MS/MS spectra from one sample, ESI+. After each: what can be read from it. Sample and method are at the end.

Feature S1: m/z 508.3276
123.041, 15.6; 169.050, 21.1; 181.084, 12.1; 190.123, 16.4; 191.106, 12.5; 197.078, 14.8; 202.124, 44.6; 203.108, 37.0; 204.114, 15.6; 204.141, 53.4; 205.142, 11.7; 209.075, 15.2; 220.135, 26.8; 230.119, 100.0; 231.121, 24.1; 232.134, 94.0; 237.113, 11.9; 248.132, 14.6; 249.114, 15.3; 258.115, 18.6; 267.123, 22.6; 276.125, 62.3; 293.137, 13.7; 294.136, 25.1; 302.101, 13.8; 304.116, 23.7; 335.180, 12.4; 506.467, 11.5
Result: Ion formula probably C28H46NO7+. This scan alone may not settle the call. It comes off at 6.3 min.

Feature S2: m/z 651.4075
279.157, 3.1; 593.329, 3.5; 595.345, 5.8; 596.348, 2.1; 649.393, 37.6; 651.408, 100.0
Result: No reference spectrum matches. Tentative formulas, best first: C34H60NaO10+ (score 0.11, explains 96%). Mass differences fit C4H8 to 595.345. It comes off at 6.7 min.

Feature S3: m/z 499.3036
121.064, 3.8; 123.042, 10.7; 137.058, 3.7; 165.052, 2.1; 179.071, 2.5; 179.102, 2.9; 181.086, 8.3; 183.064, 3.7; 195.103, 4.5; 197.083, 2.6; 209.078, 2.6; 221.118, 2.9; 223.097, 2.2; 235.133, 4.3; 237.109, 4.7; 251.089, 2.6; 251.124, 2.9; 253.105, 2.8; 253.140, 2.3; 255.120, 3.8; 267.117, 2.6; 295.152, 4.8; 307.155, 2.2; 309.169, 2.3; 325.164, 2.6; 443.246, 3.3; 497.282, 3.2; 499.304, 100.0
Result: Ion C28H44NaO6+, likely [M+Na]+ of C28H44O6; structure open. This ion alone may not settle the call. Confidence 0.71. It comes off at 6.4 min.
Peak formulas, by exact mass: 499.304 C28H44NaO6+ (precursor); 307.155 C17H23O5+ loss of C11H21NaO; 253.140 C12H22NaO4+; 251.124 C12H20NaO4+; 235.133 C14H19O3+; 223.097 C12H15O4+; 221.118 C13H17O3+; 181.086 C10H13O3+; 179.102 C9H16NaO2+; 165.052 C7H10NaO3+; 121.064 C8H9O+

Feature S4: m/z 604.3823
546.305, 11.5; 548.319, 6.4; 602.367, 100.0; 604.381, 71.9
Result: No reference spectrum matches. Tentative formulas, best first: C27H59NO11P+ (score 0.14, explains 90%). It comes off at 6.3 min.

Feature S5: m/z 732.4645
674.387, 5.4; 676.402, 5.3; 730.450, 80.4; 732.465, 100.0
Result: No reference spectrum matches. Tentative formulas, best first: C48H62NO5+ (score 0.10, explains 95%); C39H67NNaO10+ (score 0.08, explains 95%). It comes off at 6.7 min.

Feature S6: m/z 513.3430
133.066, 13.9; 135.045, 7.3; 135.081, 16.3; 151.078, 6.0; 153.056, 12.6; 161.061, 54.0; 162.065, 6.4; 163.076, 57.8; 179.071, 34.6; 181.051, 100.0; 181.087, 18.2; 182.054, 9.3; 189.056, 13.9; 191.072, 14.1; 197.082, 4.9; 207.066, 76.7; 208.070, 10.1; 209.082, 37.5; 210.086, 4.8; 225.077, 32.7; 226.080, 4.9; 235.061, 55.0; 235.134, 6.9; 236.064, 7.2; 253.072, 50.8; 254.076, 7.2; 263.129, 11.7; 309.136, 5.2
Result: Ion formula probably C28H49O8+. This ion alone may not settle the call. It comes off at 6.4 min.

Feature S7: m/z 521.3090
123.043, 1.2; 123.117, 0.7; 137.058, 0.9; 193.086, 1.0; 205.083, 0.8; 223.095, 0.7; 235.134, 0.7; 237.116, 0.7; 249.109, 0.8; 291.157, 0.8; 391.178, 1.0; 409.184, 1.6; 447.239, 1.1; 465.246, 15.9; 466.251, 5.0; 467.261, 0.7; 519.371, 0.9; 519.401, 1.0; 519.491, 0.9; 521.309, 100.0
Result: Ion C27H46NaO8+, likely [M+Na]+ of C27H46O8; structure open. Confidence 0.83. It comes off at 6.3 min.
Peak formulas, by exact mass: 521.309 C27H46NaO8+ (precursor); 465.246 C23H38NaO8+ loss of C4H8; 409.184 C19H30NaO8+ loss of C8H16; 249.109 C12H18NaO4+; 235.134 C14H19O3+; 205.083 C10H14NaO3+; 193.086 C11H13O3+; 123.117 C9H15+

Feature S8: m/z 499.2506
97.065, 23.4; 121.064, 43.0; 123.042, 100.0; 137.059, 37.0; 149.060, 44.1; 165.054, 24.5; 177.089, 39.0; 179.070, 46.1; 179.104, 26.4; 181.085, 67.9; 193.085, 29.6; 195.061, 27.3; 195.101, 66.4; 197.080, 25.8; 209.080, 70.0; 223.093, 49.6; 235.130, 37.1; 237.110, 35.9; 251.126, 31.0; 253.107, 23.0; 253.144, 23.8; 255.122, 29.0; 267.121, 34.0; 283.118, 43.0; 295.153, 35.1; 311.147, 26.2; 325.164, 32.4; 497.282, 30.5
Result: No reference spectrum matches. Tentative formulas, best first: C23H40NaO10+ (score 0.12, explains 96%). Fragments with one fitting formula: 97.065 C6H9O+. It comes off at 6.4 min.

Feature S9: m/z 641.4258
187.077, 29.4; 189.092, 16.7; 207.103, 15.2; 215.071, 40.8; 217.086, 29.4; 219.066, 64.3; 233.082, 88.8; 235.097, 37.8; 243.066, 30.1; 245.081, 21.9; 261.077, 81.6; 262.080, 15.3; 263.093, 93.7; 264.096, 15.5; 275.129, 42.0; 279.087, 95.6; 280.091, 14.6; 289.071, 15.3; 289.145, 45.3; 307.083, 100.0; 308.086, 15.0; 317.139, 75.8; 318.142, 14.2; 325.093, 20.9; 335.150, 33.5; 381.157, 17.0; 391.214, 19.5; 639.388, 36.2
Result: Ion formula probably C35H61O10+. This ion alone may not settle the call. Confidence 0.59. It comes off at 6.8 min.
Peak formulas, by exact mass: 335.150 C18H23O6+; 325.093 C15H17O8+; 317.139 C18H21O5+; 307.083 C15H15O7+; 289.145 C17H21O4+; 289.071 C15H13O6+; 279.087 C14H15O6+; 275.129 C16H19O4+; 263.093 C14H15O5+; 261.077 C14H13O5+; 245.081 C14H13O4+; 243.066 C14H11O4+; 235.097 C13H15O4+; 233.082 C13H13O4+; 219.066 C12H11O4+; 217.086 C13H13O3+; 215.071 C13H11O3+; 189.092 C12H13O2+

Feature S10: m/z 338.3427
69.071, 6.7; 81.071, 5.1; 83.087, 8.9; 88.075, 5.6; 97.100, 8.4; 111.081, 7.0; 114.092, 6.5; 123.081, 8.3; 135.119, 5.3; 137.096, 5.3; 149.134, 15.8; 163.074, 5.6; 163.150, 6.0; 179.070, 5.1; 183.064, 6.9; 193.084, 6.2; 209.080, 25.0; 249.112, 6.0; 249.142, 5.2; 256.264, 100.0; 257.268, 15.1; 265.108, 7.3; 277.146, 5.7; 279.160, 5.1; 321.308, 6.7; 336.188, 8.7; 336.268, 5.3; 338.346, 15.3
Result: Ion C22H44NO+, likely [M+H]+ of C22H43NO; structure open. Confidence 0.82. It comes off at 6.7 min.
Peak formulas, by exact mass: 256.264 C16H34NO+ loss of C6H10; 137.096 C9H13O+; 123.081 C8H11O+; 114.092 C6H12NO+; 111.081 C7H11O+; 97.100 C7H13+; 88.075 C4H10NO+; 83.087 C6H11+

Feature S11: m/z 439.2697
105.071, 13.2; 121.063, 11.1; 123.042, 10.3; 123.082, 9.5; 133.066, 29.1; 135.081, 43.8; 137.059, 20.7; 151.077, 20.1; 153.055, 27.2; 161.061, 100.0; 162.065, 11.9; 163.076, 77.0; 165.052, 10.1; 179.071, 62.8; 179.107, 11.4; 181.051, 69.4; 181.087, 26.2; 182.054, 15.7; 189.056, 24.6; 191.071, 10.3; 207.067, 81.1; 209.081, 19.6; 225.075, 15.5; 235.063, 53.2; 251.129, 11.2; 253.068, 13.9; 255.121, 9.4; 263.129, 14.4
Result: Ion C24H39O7+, likely [M+H]+ of C24H38O7; structure open. Confidence 0.78. It comes off at 6.4 min.
Peak formulas, by exact mass: 263.129 C15H19O4+ loss of C9H20O3; 253.068 C12H13O6+ loss of C12H26O; 251.129 C14H19O4+ loss of C10H20O3; 225.075 C11H13O5+; 191.071 C11H11O3+; 189.056 C11H9O3+; 179.107 C11H15O2+; 163.076 C10H11O2+; 161.061 C10H9O2+; 153.055 C8H9O3+; 135.081 C9H11O+; 133.066 C9H9O+

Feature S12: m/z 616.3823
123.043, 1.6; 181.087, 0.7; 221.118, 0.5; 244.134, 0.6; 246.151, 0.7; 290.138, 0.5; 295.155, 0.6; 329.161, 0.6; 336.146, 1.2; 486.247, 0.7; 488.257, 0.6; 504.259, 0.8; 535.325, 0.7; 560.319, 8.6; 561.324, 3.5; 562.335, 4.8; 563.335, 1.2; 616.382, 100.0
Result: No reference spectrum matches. Tentative formulas, best first: C28H59NO11P+ (score 0.13, explains 100%). Mass differences fit C4H8 to 560.319. It comes off at 6.4 min.

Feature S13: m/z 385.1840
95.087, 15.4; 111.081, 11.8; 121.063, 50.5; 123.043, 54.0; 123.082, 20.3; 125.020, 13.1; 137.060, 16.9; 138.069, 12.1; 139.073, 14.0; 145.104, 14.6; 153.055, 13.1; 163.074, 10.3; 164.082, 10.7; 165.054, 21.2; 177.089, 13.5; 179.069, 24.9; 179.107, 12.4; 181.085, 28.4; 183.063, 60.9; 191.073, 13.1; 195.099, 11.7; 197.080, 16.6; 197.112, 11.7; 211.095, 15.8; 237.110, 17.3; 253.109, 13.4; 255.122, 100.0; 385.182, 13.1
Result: Ion formula probably C17H30NaO8+. Confidence 0.60. It comes off at 6.7 min.
Peak formulas, by exact mass: 385.182 C17H30NaO8+ (precursor); 183.063 C7H12NaO4+; 181.085 C10H13O3+; 179.107 C11H15O2+; 165.054 C9H9O3+; 163.074 C10H11O2+; 153.055 C8H9O3+; 139.073 C6H12NaO2+; 125.020 C4H6NaO3+; 121.063 C6H10NaO+; 111.081 C7H11O+

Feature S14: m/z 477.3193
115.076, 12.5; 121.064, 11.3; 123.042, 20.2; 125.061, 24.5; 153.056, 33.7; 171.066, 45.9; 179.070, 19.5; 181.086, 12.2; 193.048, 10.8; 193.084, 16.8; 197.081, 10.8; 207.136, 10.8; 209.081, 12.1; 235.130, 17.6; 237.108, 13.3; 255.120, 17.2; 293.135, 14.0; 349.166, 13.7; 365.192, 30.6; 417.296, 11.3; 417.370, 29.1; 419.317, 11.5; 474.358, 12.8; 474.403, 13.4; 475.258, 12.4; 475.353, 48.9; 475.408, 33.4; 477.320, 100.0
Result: Ion C26H46NaO6+, likely [M+Na]+ of C26H46O6; structure open. This scan alone may not settle the call. Confidence 0.82. It comes off at 6.7 min.
Peak formulas, by exact mass: 477.320 C26H46NaO6+ (precursor); 419.317 C26H43O4+ loss of H3NaO2; 417.296 C24H42NaO4+ loss of C2H4O2; 365.192 C18H30NaO6+ loss of C8H16; 293.135 C14H22NaO5+ loss of C12H24O; 181.086 C10H13O3+; 171.066 C8H11O4+; 121.064 C8H9O+; 115.076 C6H11O2+

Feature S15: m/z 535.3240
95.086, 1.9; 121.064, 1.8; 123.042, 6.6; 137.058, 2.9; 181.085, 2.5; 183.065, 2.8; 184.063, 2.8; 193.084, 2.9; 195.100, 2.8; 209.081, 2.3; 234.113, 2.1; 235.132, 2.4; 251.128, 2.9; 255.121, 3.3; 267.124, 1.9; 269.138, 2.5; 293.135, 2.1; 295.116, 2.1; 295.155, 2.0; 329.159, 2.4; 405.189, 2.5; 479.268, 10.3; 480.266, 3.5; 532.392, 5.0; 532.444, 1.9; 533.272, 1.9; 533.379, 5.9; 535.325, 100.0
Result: Ion formula probably C28H48NaO8+. This scan alone may not settle the call. Confidence 0.78. It comes off at 6.4 min.
Peak formulas, by exact mass: 535.325 C28H48NaO8+ (precursor); 405.189 C20H30NaO7+ loss of C8H18O; 295.155 C16H23O5+; 267.124 C14H19O5+; 251.128 C14H19O4+; 193.084 C9H14NaO3+; 183.065 C9H11O4+; 181.085 C10H13O3+; 121.064 C8H9O+; 95.086 C7H11+

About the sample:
Mass spectrometer: impact HD
Preparation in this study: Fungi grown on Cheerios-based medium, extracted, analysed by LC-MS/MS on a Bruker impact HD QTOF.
Method: LC-MS/MS, Bruker impact HD
Medium: Cheerios-based medium
Run type: medium control
Dataset: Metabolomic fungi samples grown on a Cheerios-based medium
Keywords: Metabolomic, fungi, Microbes, Cheerios
